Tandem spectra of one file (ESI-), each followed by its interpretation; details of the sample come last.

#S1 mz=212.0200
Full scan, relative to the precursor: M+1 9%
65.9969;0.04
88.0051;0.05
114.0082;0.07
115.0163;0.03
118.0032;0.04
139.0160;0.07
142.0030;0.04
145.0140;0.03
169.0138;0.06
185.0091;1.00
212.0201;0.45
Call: Mass differences fit HCN to 185.0091. Formula candidates: C8H6NO6- (score 0.96, explains 51%). Top candidate: [M-H]- of C8H7NO6. If C8H6NO6-: assigned ions: 185.0091 C7H5O6-, 169.0138 C7H5O5-, 88.0051 C2H2NO3-. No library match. RT = 1214 s Collision energy 35.

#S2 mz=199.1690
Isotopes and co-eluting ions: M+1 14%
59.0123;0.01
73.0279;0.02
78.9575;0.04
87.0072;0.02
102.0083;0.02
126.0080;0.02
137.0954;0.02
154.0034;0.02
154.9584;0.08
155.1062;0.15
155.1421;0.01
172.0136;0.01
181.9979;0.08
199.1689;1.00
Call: By mass alone: 73.0279 C3H5O2-, 59.0123 C2H3O2-. Formula: undetermined. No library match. RT = 1239 s Collision energy 35.

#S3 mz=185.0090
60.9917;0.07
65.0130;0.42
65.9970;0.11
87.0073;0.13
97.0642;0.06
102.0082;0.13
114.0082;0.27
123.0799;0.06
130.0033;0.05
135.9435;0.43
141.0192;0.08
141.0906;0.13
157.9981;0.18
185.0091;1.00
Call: Mass differences fit HCN to 157.9981. By mass alone: 87.0073 C3H3O3-. Formula: undetermined. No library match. The spectrum may be mixed. RT = 1241 s Collision energy 35.

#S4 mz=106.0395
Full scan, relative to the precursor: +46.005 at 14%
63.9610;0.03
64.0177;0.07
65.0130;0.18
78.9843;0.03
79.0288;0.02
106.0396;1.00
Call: Formula candidates: C5H4N3- (score 0.37, explains 71%). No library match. RT = 1242 s Collision energy 35.

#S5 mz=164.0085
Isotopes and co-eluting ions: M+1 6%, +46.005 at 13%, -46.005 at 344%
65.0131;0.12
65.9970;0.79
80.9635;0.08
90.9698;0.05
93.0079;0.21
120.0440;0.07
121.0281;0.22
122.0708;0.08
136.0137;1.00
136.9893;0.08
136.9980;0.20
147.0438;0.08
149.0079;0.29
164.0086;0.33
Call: Likely magnesium adduct ion: MgC5H4N2O3-. RT = 1244 s Collision energy 35.

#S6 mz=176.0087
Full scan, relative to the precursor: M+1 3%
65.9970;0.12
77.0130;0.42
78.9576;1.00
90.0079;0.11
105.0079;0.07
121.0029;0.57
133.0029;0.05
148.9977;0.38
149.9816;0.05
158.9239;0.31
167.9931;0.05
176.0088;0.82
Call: Mass differences fit HCN to 148.9977, C3H2O3 to 90.0079. Formula: undetermined. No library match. RT = 1244 s Collision energy 35.

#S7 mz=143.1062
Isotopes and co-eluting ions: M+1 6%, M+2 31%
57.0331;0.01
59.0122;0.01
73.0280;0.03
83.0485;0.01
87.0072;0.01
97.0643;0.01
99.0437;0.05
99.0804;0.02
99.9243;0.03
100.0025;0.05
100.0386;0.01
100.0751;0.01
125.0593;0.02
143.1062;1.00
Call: Mass differences fit C2H6O to 97.0643. By mass alone: 73.0280 C3H5O2-, 59.0122 C2H3O2-, 57.0331 C3H5O-. Formula: undetermined. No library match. RT = 1246 s Collision energy 35.

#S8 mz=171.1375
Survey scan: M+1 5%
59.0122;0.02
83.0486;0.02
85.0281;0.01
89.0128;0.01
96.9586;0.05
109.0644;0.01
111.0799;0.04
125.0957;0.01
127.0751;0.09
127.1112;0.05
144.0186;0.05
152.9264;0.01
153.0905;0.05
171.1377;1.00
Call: Mass differences fit C2H6O to 125.0957. By mass alone: 59.0122 C2H3O2-. Formula: undetermined. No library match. RT = 1248 s Collision energy 35.

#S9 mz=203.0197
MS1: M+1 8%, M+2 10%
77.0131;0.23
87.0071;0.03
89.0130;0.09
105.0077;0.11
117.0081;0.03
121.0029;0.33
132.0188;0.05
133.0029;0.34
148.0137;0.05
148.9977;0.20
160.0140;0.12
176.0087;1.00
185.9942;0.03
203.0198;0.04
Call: Mass differences fit HCN to 176.0087, HNCO to 160.0140. Formula: undetermined. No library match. RT = 1248 s Collision energy 35.

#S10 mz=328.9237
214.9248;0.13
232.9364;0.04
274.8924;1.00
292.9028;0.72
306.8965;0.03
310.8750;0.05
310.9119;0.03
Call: Reads as inorganic or metal-containing ion. RT = 1250 s Collision energy 35.

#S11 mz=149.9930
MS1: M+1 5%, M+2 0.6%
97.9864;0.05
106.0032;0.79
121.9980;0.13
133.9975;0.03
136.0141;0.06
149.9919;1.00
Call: Mass differences fit CO to 121.9980, CO2 to 106.0032. Formula: undetermined. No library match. RT = 1252 s Collision energy 35.

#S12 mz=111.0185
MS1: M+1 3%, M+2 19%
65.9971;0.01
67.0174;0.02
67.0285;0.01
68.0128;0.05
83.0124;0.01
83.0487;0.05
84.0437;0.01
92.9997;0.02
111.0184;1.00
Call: Mass differences fit HNCO to 68.0128, CO2 to 67.0285, CH3NO to 65.9971. By mass alone: 68.0128 C3H2NO-, 67.0285 C3H3N2-. Formula: undetermined. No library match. RT = 1253 s Collision energy 35.

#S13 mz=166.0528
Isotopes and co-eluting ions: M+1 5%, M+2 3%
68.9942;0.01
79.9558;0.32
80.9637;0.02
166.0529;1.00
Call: Formula candidates: C5H12NO3S- (score 0.52, explains 66%). Top candidate: [M-H]- of C5H13NO3S. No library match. RT = 1254 s Collision energy 35.

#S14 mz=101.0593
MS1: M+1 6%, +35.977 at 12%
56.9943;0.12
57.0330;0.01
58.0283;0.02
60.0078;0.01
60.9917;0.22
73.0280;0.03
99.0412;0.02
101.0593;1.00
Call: Mass differences fit C2H4 to 73.0280. By mass alone: 73.0280 C3H5O2-, 58.0283 C2H4NO-, 57.0330 C3H5O-. Formula: undetermined. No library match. RT = 1254 s Collision energy 35.

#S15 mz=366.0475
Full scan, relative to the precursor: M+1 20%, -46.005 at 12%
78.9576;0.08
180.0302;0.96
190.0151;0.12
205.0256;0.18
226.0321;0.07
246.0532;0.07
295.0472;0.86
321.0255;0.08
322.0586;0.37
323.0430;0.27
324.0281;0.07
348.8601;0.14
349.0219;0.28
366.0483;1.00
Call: Mass differences fit NH3 to 349.0219, HNCO to 323.0430, CO2 to 322.0586, C6H8O6 to 190.0151. Formula candidates: C15H13ClN3O6- (score 0.14, explains 87%). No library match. RT = 1255 s Collision energy 35.

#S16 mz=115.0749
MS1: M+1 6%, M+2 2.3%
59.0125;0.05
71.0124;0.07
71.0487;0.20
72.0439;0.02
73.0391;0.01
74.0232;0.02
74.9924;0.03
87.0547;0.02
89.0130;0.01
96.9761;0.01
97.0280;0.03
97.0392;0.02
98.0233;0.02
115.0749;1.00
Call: Mass differences fit C4H8 to 59.0125. Formula candidates: C6H11O2- (score 0.60, explains 42%). Top candidate: [M-H]- of C6H12O2. If C6H11O2-: assigned ions: 71.0487 C4H7O-, 71.0124 C3H3O2-, 59.0125 C2H3O2-. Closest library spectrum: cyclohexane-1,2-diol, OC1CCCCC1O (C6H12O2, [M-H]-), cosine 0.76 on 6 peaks; too weak to name it. RT = 1256 s Collision energy 35.

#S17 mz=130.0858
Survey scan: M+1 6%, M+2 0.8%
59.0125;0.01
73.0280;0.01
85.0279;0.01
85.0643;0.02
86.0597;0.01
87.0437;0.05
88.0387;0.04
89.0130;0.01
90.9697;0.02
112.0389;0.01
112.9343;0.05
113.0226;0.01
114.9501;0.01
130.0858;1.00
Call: Mass differences fit C3H6 to 88.0387, CH3NO to 85.0643, C2H7N to 85.0279. By mass alone: 88.0387 C3H6NO2-, 87.0437 C4H7O2-, 86.0597 C4H8NO-, 73.0280 C3H5O2-, 59.0125 C2H3O2-. Formula: undetermined. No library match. RT = 1259 s Collision energy 35.

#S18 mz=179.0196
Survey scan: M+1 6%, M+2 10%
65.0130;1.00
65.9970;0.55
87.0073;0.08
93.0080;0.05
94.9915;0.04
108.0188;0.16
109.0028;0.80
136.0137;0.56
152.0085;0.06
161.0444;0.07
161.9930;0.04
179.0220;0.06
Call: Mass differences fit HNCO to 136.0137. By mass alone: 108.0188 C4H2N3O-, 87.0073 C3H3O3-. Formula: undetermined. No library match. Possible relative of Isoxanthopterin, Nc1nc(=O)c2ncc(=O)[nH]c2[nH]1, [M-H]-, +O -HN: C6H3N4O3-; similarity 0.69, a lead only. RT = 1286 s Collision energy 35.

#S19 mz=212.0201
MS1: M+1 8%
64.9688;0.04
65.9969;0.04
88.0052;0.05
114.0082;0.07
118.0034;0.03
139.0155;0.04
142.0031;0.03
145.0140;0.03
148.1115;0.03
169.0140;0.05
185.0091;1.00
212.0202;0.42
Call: Mass differences fit HCN to 185.0091. Formula candidates: C8H6NO6- (score 0.95, explains 52%). Top candidate: [M-H]- of C8H7NO6. If C8H6NO6-: assigned ions: 185.0091 C7H5O6-, 169.0140 C7H5O5-, 88.0052 C2H2NO3-. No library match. RT = 1286 s Collision energy 35.

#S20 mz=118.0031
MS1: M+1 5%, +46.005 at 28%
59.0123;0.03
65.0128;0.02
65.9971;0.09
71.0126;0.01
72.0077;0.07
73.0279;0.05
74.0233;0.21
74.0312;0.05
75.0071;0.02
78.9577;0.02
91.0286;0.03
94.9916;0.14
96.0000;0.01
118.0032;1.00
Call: Formula: undetermined. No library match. RT = 1288 s Collision energy 35.

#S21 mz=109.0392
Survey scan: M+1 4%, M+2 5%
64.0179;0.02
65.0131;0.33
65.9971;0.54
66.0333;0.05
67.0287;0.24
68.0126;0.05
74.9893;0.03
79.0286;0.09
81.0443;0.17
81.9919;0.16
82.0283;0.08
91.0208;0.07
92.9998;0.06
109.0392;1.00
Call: Likely magnesium adduct ion: MgC4H7NO-. RT = 1290 s Collision energy 35.

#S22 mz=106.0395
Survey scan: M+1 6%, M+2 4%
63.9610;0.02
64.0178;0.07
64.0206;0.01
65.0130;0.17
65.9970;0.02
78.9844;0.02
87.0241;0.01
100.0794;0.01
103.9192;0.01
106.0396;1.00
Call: Formula candidates: C5H4N3- (score 0.51, explains 51%). Top candidate: [M-H]- of C5H5N3. If C5H4N3-: fragment formulas: 65.0130 C3HN2-, 64.0206 C4H2N-, 64.0178 C4H2N-. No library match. RT = 1290 s Collision energy 35.

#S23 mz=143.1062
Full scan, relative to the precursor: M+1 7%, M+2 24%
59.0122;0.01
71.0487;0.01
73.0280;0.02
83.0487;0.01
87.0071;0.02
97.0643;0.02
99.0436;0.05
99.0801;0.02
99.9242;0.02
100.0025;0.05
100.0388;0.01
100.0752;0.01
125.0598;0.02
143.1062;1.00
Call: Mass differences fit C2H6O to 97.0643. By mass alone: 73.0280 C3H5O2-, 59.0122 C2H3O2-. Formula: undetermined. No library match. RT = 1292 s Collision energy 35.

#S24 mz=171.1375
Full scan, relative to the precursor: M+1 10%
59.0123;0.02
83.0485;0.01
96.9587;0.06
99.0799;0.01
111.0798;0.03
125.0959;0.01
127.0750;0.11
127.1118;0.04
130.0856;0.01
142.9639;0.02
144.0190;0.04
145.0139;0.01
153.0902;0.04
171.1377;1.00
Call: Mass differences fit C2H6O to 125.0959. By mass alone: 59.0123 C2H3O2-. Formula: undetermined. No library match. RT = 1294 s Collision energy 35.

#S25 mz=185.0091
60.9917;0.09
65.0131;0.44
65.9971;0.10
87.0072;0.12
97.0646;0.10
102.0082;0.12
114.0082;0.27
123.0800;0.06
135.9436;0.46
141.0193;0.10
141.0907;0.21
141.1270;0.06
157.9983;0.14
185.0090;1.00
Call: Mass differences fit HCN to 157.9983. By mass alone: 87.0072 C3H3O3-. Formula: undetermined. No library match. The spectrum may be mixed. RT = 1295 s Collision energy 35.

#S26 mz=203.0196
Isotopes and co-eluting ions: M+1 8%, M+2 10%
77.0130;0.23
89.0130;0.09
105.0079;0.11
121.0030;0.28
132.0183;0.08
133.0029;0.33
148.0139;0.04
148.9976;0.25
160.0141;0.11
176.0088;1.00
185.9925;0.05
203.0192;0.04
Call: Mass differences fit HCN to 176.0088, HNCO to 160.0141. Formula: undetermined. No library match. RT = 1297 s Collision energy 35.

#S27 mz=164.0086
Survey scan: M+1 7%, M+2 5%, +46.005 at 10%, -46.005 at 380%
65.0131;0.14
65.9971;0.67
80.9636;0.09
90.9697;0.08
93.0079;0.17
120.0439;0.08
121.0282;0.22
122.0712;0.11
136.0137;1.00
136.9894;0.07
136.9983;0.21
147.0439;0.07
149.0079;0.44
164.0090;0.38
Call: Mass differences fit HCN to 136.9983, CO to 136.0137. Formula: undetermined. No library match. RT = 1297 s Collision energy 35.

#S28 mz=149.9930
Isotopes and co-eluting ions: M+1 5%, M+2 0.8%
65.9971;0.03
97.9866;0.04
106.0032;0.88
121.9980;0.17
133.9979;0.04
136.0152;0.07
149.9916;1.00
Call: Mass differences fit CO to 121.9980, CO2 to 106.0032. Formula: undetermined. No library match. RT = 1299 s Collision energy 35.

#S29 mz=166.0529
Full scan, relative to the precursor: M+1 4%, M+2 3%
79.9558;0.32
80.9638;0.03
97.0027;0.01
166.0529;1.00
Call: Formula candidates: C5H12NO3S- (score 0.56, explains 67%). Top candidate: [M-H]- of C5H13NO3S. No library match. RT = 1301 s Collision energy 35.
